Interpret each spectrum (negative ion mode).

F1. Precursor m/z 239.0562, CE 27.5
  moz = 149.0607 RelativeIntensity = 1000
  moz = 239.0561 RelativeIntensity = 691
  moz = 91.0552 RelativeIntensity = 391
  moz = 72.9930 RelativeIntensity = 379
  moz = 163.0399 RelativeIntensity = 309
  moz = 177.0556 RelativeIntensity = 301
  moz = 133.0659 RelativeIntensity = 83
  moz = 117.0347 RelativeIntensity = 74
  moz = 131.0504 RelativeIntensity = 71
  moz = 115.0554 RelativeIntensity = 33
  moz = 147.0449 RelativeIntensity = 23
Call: Likely hydroxybenzyltartaric acid, O=C(O)C(O)C(O)(Cc1ccccc1)C(=O)O (C11H12O6, [M-H]-). Estimated probability 0.74.
Chance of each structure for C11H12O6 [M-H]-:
  hydroxybenzyltartaric acid, O=C(O)C(O)C(O)(Cc1ccccc1)C(=O)O 0.74
  not listed 0.26
Peak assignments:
  72.9930 C2HO3-
  91.0552 C7H7-
  117.0347 C8H5O-
  131.0504 C9H7O-
  133.0659 C9H9O-
  149.0607 C9H9O2-
  163.0399 C9H7O3-
  177.0556 C10H9O3-
  239.0561 precursor

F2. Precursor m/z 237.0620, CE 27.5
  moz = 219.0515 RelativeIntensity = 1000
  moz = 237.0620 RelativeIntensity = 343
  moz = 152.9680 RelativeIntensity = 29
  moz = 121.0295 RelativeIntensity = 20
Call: Formula candidates: C8H13O8- 0.85. If right, neutral C8H14O8, [M-H]-. Losses from the precursor: H2O to 219.0515.

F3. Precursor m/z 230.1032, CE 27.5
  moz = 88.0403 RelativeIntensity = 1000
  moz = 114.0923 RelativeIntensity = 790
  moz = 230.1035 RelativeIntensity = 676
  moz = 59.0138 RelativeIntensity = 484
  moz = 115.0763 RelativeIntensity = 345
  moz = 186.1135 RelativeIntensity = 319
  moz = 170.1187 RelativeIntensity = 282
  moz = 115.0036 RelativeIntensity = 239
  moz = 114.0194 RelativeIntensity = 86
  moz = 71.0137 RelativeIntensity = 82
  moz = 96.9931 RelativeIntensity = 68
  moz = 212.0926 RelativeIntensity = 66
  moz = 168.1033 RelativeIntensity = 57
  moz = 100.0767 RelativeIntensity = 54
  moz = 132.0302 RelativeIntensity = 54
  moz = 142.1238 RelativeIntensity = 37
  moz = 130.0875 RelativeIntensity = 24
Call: [M-H]- of C10H17NO5; a weak lead is Asp-C6:0, CCCCCC(=O)NC(CC(=O)O)C(=O)O or something close to it. Estimated probability 0.68.
Chance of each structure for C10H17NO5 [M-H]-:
  Asp-C6:0, CCCCCC(=O)NC(CC(=O)O)C(=O)O 0.41
  2-(3-methylpentanoylamino)butanedioic acid, CCC(C)CC(=O)NC(CC(=O)O)C(=O)O 0.05
  2-(4-methylpentanoylamino)butanedioic acid, CC(C)CCC(=O)NC(CC(=O)O)C(=O)O (in silico) 0.04
  2-(2,3-dimethylbutanoylamino)butanedioic acid, CC(C)C(C)C(=O)NC(CC(=O)O)C(=O)O 0.03
  not listed 0.47
Peak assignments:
  59.0138 C2H3O2-
  71.0137 C3H3O2-
  88.0403 C3H6NO2-
  96.9931 C4HO3-
  100.0767 C5H10NO-
  114.0194 C4H4NO3-
  114.0923 C6H12NO-
  115.0036 C4H3O4-
  115.0763 C6H11O2-
  132.0302 C4H6NO4-
  168.1033 C9H14NO2-
  186.1135 C9H16NO3-
  212.0926 C10H14NO4-
  230.1035 precursor

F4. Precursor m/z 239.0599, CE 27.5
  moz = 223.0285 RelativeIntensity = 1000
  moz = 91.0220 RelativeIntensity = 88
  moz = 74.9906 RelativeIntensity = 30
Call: Formula candidates: C8H15O6S- 0.44.

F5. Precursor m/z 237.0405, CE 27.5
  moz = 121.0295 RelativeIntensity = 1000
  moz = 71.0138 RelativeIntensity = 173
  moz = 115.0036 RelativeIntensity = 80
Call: [M-H]- of C11H10O6; best candidate, uncertain: 2-(benzoyloxy)butanedioic acid, O=C(O)CC(OC(=O)c1ccccc1)C(=O)O. Estimated probability 0.70.
Chance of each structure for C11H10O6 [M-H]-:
  2-(benzoyloxy)butanedioic acid, O=C(O)CC(OC(=O)c1ccccc1)C(=O)O 0.70
  not listed 0.30
Peak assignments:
  71.0138 C3H3O2-
  115.0036 C4H3O4-
  121.0295 C7H5O2-

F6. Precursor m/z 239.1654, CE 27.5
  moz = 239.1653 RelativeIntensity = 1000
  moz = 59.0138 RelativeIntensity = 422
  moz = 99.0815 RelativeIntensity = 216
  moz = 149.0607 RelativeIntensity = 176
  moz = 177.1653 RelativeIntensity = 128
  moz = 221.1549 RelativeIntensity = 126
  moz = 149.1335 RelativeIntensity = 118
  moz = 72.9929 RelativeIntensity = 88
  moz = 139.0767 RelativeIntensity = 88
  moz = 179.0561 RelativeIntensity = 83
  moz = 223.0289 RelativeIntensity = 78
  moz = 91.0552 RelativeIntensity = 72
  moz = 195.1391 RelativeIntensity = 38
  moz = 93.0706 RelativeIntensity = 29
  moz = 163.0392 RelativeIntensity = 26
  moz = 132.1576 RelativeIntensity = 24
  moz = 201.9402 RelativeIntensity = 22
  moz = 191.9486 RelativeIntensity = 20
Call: Tentatively the lipid FA 14:2;O (C14H24O3, [M-H]-). Estimated probability 0.64.
Peak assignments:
  59.0138 C2H3O2-
  72.9929 C2HO3-
  91.0552 C7H7-
  93.0706 C7H9-
  99.0815 C6H11O-
  139.0767 C8H11O2-
  149.1335 C11H17-
  177.1653 C13H21-
  195.1391 C12H19O2-
  221.1549 C14H21O2-
  239.1653 precursor

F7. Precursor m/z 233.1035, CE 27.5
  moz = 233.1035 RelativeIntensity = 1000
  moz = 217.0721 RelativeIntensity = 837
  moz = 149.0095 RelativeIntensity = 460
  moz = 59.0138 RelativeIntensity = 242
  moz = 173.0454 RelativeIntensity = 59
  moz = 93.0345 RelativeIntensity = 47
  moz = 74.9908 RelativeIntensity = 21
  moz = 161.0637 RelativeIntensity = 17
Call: Low-mass fragments fit 59.0138 C2H3O2-.

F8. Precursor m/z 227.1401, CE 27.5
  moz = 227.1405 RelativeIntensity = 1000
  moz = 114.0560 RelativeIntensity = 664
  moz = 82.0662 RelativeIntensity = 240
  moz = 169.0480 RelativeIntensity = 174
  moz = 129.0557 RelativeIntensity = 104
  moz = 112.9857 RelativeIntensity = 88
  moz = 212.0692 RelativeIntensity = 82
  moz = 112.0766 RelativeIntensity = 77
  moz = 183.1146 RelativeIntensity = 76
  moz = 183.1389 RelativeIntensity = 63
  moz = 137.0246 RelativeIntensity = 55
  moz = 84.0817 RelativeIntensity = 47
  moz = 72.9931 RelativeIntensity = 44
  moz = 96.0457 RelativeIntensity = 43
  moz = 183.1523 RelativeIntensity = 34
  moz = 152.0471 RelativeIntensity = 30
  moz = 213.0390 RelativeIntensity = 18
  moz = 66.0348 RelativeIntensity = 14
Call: [M-H]- of C11H20N2O3; probably Leucylproline, CC(C)CC(N)C(=O)N1CCCC1C(=O)O or a near isomer. Estimated probability 0.71.
Chance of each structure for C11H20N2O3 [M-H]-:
  Leucylproline, CC(C)CC(N)C(=O)N1CCCC1C(=O)O 0.71
  H-Ile-Pro-OH, CCC(C)C(N)C(=O)N1CCCC1C(=O)O 0.08
  not listed 0.21
Peak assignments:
  72.9931 C2HO3-
  82.0662 C5H8N-
  84.0817 C5H10N-
  96.0457 C5H6NO-
  112.0766 C6H10NO-
  114.0560 C5H8NO2-
  129.0557 C6H9O3-
  183.1146 C9H15N2O2-
  227.1405 precursor

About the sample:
Source given for the study: Astragalus membranaceus
Instrument: Q Exactive
Study: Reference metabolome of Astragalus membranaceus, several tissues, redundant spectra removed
